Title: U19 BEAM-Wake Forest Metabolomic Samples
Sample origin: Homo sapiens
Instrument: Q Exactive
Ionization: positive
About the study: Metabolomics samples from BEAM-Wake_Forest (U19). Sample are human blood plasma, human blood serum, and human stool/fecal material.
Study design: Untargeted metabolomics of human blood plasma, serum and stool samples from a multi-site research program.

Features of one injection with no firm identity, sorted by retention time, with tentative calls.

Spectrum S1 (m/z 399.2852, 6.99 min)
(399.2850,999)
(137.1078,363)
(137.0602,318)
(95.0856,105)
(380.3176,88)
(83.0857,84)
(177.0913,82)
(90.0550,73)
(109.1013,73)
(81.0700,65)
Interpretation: Low-mass fragments fit 137.1078 C8H13N2+, 137.0602 C8H9O2+, 109.1013 C8H13+, 95.0856 C7H11+, 90.0550 C3H8NO2+, 83.0857 C6H11+, 81.0700 C6H9+. Ranked ion formulas (unconfirmed): C21H39N2O5+ 0.47. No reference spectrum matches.

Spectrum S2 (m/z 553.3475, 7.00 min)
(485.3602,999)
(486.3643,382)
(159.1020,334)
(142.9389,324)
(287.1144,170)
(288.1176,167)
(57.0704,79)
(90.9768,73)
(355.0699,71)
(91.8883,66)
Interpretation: Low-mass fragments fit 159.1020 C8H15O3+, 57.0704 C4H9+. Formula: undetermined. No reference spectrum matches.

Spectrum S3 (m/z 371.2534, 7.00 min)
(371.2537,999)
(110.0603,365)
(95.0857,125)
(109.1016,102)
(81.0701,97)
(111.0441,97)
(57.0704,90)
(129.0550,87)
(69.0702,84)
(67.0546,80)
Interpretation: Low-mass fragments fit 129.0550 C6H9O3+, 111.0441 C6H7O2+, 110.0603 C6H8NO+, 109.1016 C8H13+, 95.0857 C7H11+, 81.0701 C6H9+, 69.0702 C5H9+, 67.0546 C5H7+, 57.0704 C4H9+. Ranked ion formulas (unconfirmed): C19H35N2O5+ 0.19. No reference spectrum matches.

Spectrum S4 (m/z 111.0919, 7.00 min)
(111.0919,999) precursor
(88.0043,424)
(70.0655,370) C4H8N+ loss of C2H3N
(83.0605,205) C4H7N2+ loss of C2H4
(89.0020,196)
(69.0451,173) C3H5N2+ loss of C3H6
(71.0607,171) C3H7N2+ loss of C3H4
(97.0097,127)
(87.0042,120)
(95.0604,119) C5H7N2+ loss of CH4
Interpretation: Composition C6H11N2+; not identified further. Confidence 1.00.

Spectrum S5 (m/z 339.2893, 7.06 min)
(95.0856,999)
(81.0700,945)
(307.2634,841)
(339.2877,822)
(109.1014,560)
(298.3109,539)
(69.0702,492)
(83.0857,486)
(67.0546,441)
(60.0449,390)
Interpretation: Mass differences fit CH4O to 307.2634. Low-mass fragments fit 109.1014 C8H13+, 95.0856 C7H11+, 83.0857 C6H11+, 81.0700 C6H9+, 69.0702 C5H9+, 67.0546 C5H7+, 60.0449 C2H6NO+. Formula: undetermined. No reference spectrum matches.

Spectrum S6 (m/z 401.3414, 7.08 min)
(383.3310,999) C27H43O+ loss of H2O
(149.0963,849) C10H13O+
(384.3628,536)
(137.1078,469)
(95.0857,430) C7H11+
(133.1016,379) C10H13+
(109.1015,341) C8H13+
(384.3343,294)
(81.0701,291) C6H9+
(157.1012,260) C12H13+
Interpretation: Ion C27H45O2+, likely [M+H]+ of C27H44O2; structure open. Class: Steroids and steroid derivatives. Confidence 0.84.
Structure candidates for C27H44O2 [M+H]+, most likely first: C=C1CCC(O)CC1=CC=C1C(O)CCC2(C)C1CCC2C(C)CCCC(C)C 0.08 | alfacalcidol, C=C1C(=CC=C2CCCC3(C)C2CCC3C(C)CCCC(C)C)CC(O)CC1O 0.08 | CC(C)CCCC(C)C1CCC2C3C=CC4=CC(O)CC(O)C4(C)C3CCC12C 0.04 | cholesta-5,7-dien-3beta,25-diol, CC(CCCC(C)(C)O)C1CCC2C3=CC=C4CC(O)CCC4(C)C3CCC21C 0.03 | something else 0.77

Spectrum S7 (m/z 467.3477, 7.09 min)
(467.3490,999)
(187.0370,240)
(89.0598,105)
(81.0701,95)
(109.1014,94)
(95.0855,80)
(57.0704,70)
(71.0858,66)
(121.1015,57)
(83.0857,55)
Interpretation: Low-mass fragments fit 121.1015 C9H13+, 109.1014 C8H13+, 95.0855 C7H11+, 89.0598 C4H9O2+, 83.0857 C6H11+, 81.0701 C6H9+, 71.0858 C5H11+, 57.0704 C4H9+. Commonly read as 89.0598 (polyethylene glycol unit), though other structures fit. Formula: undetermined. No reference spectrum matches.

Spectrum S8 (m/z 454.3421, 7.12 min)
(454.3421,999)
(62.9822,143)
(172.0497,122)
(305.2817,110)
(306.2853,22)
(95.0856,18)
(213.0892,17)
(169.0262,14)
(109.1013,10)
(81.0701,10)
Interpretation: Low-mass fragments fit 109.1013 C8H13+, 95.0856 C7H11+, 81.0701 C6H9+. Formula: undetermined. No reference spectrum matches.

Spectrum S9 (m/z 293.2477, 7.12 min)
(109.1014,999) C8H13+ loss of C11H20O2
(95.0856,994) C7H11+ loss of C12H22O2
(81.0701,984) C6H9+
(67.0546,714) C5H7+
(123.1171,439) C9H15+ loss of C10H18O2
(90.9767,303)
(293.2478,168) precursor
(158.9642,131)
(135.1172,127) C10H15+ loss of C9H18O2
(261.2216,126) C18H29O+ loss of CH4O
Interpretation: Tentatively the lipid FA 18:3 methyl ester (C19H32O2, [M+H]+). Confidence 0.83.

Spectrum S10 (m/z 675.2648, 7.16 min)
(149.0600,999) C9H9O2+
(305.0661,121) C15H13O7+
(57.0704,112) C4H9+
(323.0777,110) C15H15O8+
(59.0498,107) C3H7O+
(91.8868,96)
(91.8895,89)
(407.1418,79)
(81.0701,76) C6H9+
(335.0067,75)
Interpretation: Ion formula probably C34H43O14+. Confidence 0.60.

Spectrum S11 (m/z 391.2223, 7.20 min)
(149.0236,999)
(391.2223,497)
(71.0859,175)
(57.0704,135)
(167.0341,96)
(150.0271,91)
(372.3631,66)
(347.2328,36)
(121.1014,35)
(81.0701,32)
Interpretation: Low-mass fragments fit 71.0859 C5H11+, 57.0704 C4H9+. Ranked ion formulas (unconfirmed): C17H37NaO6P+ 0.19; C21H31N2O5+ 0.12. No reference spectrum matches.

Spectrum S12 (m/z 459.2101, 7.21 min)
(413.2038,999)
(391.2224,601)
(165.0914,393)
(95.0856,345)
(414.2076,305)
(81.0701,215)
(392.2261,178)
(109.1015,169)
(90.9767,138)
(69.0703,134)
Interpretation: Low-mass fragments fit 165.0914 C10H13O2+, 109.1015 C8H13+, 95.0856 C7H11+, 81.0701 C6H9+, 69.0703 C5H9+. Formula: undetermined. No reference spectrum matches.

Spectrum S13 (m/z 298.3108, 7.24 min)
(298.3107,999) precursor
(89.0598,151)
(57.0704,92) C4H9+
(71.0858,85) C5H11+
(184.8891,84)
(133.0863,82)
(81.0701,60) C6H9+
(83.0857,54) C6H11+
(87.0441,54)
(95.0857,52) C7H11+
Interpretation: Ion formula probably C19H40NO+. Confidence 0.51.

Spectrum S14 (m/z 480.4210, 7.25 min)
(480.4203,999) precursor
(462.4096,979) C33H52N+ loss of H2O
(463.4135,401)
(89.0598,154)
(345.2376,71)
(95.0857,62) C7H11+
(133.0864,60)
(57.0704,58) C4H9+
(149.0602,54)
(71.0859,49) C5H11+
Interpretation: Ion formula probably C33H54NO+. Confidence 0.57.

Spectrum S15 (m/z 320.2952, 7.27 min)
(320.2949,999) precursor
(184.8894,162)
(86.0965,95) C5H12N+
(112.0758,74) C6H10NO+
(81.0699,65) C6H9+
(69.0701,53) C5H9+
(95.0855,52) C7H11+
(91.8886,52)
(97.0648,52) C6H9O+
(81.0337,44) C5H5O+
Interpretation: Composition C21H38NO+; not identified further. Confidence 0.99.

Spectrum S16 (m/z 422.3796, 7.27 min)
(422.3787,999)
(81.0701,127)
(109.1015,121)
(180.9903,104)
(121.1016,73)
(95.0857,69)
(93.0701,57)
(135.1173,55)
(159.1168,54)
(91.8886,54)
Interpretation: Low-mass fragments fit 159.1168 C12H15+, 135.1173 C10H15+, 121.1016 C9H13+, 109.1015 C8H13+, 95.0857 C7H11+, 93.0701 C7H9+, 81.0701 C6H9+. Formula: undetermined. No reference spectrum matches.

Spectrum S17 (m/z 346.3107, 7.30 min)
(346.3108,999) precursor
(86.0966,230) C5H12N+
(112.0759,218) C6H10NO+
(69.0703,158) C5H9+
(81.0701,94) C6H9+
(81.0337,87) C5H5O+
(95.0857,77) C7H11+
(67.0547,74) C5H7+
(165.0913,50)
(55.0547,49) C4H7+
Interpretation: Ion C23H40NO+, likely [M+H]+ of C23H39NO; structure open. Class: Piperidines. Confidence 0.96.

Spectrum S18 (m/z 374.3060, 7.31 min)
(110.0603,999) C6H8NO+
(374.3055,360) precursor
(69.0703,140) C5H9+
(57.0704,129) C4H9+
(83.0857,129) C6H11+
(81.0702,110) C6H9+
(95.0858,105) C7H11+
(71.0860,98) C5H11+
(135.1173,83) C10H15+
(55.0549,70) C4H7+
Interpretation: Ion C24H40NO2+, likely [M+H]+ of C24H39NO2; structure open. Confidence 0.73.

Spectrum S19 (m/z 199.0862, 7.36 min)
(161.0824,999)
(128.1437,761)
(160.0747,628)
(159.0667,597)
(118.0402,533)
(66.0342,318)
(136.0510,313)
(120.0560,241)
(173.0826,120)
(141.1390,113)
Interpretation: Low-mass fragments fit 159.0667 C8H7N4+, 66.0342 C4H4N+. Formula: undetermined. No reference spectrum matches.

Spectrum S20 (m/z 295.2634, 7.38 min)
(81.0700,999) C6H9+
(95.0856,920) C7H11+
(69.0702,911) C5H9+
(245.2265,851) C18H29+ loss of CH6O2
(83.0857,820) C6H11+
(97.1013,775) C7H13+ loss of C12H22O2
(263.2370,688) C18H31O+ loss of CH4O
(109.1013,618) C8H13+ loss of C11H22O2
(67.0546,492) C5H7+
(133.1015,474) C10H13+ loss of C9H22O2
Interpretation: Tentatively the lipid FA 18:1;O methyl ester (C19H36O3, [M+H-H2O]+). Confidence 0.66.

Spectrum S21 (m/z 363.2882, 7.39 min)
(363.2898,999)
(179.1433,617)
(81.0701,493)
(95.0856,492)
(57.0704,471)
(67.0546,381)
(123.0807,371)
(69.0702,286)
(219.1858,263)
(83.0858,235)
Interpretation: Low-mass fragments fit 123.0807 C8H11O+, 95.0856 C7H11+, 83.0858 C6H11+, 81.0701 C6H9+, 69.0702 C5H9+, 67.0546 C5H7+, 57.0704 C4H9+. Formula: undetermined. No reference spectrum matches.

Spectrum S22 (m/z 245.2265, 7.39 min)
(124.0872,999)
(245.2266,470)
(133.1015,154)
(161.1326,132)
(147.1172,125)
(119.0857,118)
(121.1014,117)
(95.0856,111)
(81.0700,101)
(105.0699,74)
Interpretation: Composition C18H29+; not identified further.

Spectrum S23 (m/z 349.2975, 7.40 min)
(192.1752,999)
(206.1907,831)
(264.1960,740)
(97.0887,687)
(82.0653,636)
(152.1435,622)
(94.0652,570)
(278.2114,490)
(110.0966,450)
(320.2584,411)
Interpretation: Low-mass fragments fit 152.1435 C10H18N+, 110.0966 C7H12N+, 94.0652 C6H8N+, 82.0653 C5H8N+. Formula: undetermined. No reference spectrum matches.

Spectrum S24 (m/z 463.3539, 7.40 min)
(165.0912,999) C10H13O2+
(463.3548,630) precursor
(166.0945,128)
(83.0856,62) C6H11+
(81.0700,57) C6H9+
(138.0681,56)
(95.0856,53) C7H11+
(69.0702,52) C5H9+
(71.0858,44) C5H11+
(107.0856,35)
Interpretation: Tentatively 11-oxo-alpha-amyrin, CC1CCC2(C)CCC3(C)C(=CC(=O)C4C5(C)CCC(O)C(C)(C)C5CCC43C)C2C1C or a related isomer (C30H48O2, [M+Na]+). This ion alone may not settle the call. Confidence 0.54.

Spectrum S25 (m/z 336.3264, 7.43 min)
(336.3263,999) precursor
(81.0701,166) C6H9+
(69.0702,155) C5H9+
(83.0856,138) C6H11+
(95.0856,134) C7H11+
(57.0704,130) C4H9+
(97.1013,124) C7H13+
(109.1014,84) C8H13+
(67.0546,71) C5H7+
(252.1964,66)
Interpretation: Composition C22H42NO+; not identified further. Confidence 0.97.

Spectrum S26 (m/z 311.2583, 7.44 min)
(81.0701,999) C6H9+
(95.0856,925) C7H11+
(69.0702,914) C5H9+
(57.0704,893) C4H9+
(97.1014,838) C7H13+
(109.1014,759) C8H13+
(83.0857,747) C6H11+
(67.0546,641) C5H7+
(85.1013,635) C6H13+
(279.2322,619) C18H31O2+ loss of CH4O
Interpretation: Tentatively the lipid MG 16:1 (C19H36O4, [M+H-H2O]+). Confidence 0.51.

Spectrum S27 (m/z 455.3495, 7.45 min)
(455.3499,999) precursor
(149.0599,963) C9H9O2+
(150.0632,258)
(81.0700,133) C6H9+
(133.1018,116) C10H13+
(372.2507,111)
(109.1014,95) C8H13+
(95.0855,83) C7H11+
(123.1170,73) C9H15+
(291.9201,73)
Interpretation: Ion formula probably C28H48NaO3+. This ion alone may not settle the call. Confidence 0.77.

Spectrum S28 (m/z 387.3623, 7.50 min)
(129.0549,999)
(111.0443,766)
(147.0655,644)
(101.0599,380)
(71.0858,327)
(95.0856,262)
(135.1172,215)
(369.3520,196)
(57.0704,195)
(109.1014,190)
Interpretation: Ion C27H47O+, likely [M+H]+ of C27H46O; structure open. Much of the strong signal is not assigned to this ion.

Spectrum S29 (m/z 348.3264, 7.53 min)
(348.3265,999) precursor
(86.0966,186) C5H12N+
(112.0760,157) C6H10NO+
(69.0703,86) C5H9+
(95.0856,63) C7H11+
(81.0700,46) C6H9+
(55.0548,40) C4H7+
(84.0809,38) C5H10N+
(67.0546,35) C5H7+
(83.0858,32) C6H11+
Interpretation: Ion formula probably C23H42NO+. Confidence 0.90.

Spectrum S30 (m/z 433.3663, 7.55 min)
(191.1072,999) C12H15O2+
(151.0757,989) C9H11O2+
(164.0835,358) C10H12O2+•
(192.1105,263)
(205.1229,227) C13H17O2+
(177.0914,226) C11H13O2+
(95.0857,147) C7H11+
(81.0701,144) C6H9+
(295.2996,144) C20H39O+ loss of C8H10O2
(69.0703,130) C5H9+
Interpretation: Ion formula probably C28H49O3+. Confidence 0.62.
Structure candidates for C28H48O3 [M+H]+, most likely first: 13'-Hydroxy-gamma-tocopherol, Cc1c(O)cc2c(c1C)OC(C)(CCCC(C)CCCC(C)CCCC(C)CO)CC2 0.10 | Cc1c(O)cc2c(c1C)OC(C)(CCCC(C)CCCC(C)CCCC(C)C)C(O)C2 (in silico) 0.03 | Cc1cc(O)c(C)c2c1OC(C)(CCCC(C)CCCC(C)CCCC(C)CO)CC2 (in silico) 0.03 | something else 0.84

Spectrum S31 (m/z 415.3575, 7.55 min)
(151.0756,999) C9H11O2+
(191.1071,812) C12H15O2+
(177.0914,466) C11H13O2+
(81.0701,384) C6H9+
(205.1228,343) C13H17O2+
(415.3570,206) precursor
(152.0787,120)
(95.0856,100) C7H11+
(192.1108,89)
(83.0857,64) C6H11+
Interpretation: Ion formula probably C28H47O2+. A better scan would help confirm this. Confidence 0.81.
Structure candidates for C28H46O2 [M+H]+, most likely first: CC(=CCCC(C)CCCC1(C)CCc2cc(O)c(C)c(C)c2O1)CCCC(C)C 0.03 | dehydro-gamma-tocopherol, Cc1c(O)cc2c(c1C)OC(C)(CCCC(C)CCCC(C)CCCC(C)C)C=C2 0.03 | CC(=CCCC1(C)CCc2cc(O)c(C)c(C)c2O1)CCCC(C)CCCC(C)C 0.03 | CC(=CCC1=C(C)C(=O)C(C)=CC1=O)CCCC(C)CCCC(C)CCCC(C)C 0.03 | CC(=CCCC1(C)CCc2c(C)c(O)cc(C)c2O1)CCCC(C)CCCC(C)C 0.03 | something else 0.85

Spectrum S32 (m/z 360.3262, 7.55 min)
(360.3264,999) precursor
(98.0601,109) C5H8NO+
(163.0755,65)
(81.0701,57) C6H9+
(69.0702,48) C5H9+
(72.0810,47) C4H10N+
(70.0654,42) C4H8N+
(121.1015,41) C9H13+
(67.0546,35) C5H7+
(105.0701,33) C8H9+
Interpretation: Ion C24H42NO+, likely [M+H]+ of C24H41NO; structure open. Confidence 0.80.

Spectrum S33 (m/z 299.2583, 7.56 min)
(89.0598,999)
(57.0704,888) C4H9+
(71.0859,709) C5H11+
(81.0700,444) C6H9+
(69.0703,371) C5H9+
(257.2484,360) C16H33O2+ loss of C2H2O
(83.0858,355) C6H11+
(133.0865,354)
(97.1012,292) C7H13+
(283.1753,289)
Interpretation: Ion C18H35O3+, likely [M+H]+ of C18H34O3; structure open. Confidence 0.77.
Structure candidates for C18H34O3 [M+H]+, most likely first: FA 18:1+1O, CCCCCCCCC1OC1CCCCCCCC(=O)O 0.06 | 10-Oxooctadecanoic acid, CCCCCCCCC(=O)CCCCCCCCC(=O)O 0.04 | something else 0.90

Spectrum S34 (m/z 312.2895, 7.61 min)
(271.2634,999) C17H35O2+ loss of C2H3N
(272.2667,200)
(57.0704,191) C4H9+
(103.0755,147) C5H11O2+
(71.0859,123) C5H11+
(69.0703,92) C5H9+
(117.0912,79) C6H13O2+ loss of C13H25N
(83.0857,65) C6H11+
(97.1013,55) C7H13+
(85.1013,54) C6H13+
Interpretation: Ion formula probably C19H38NO2+. Confidence 0.75.
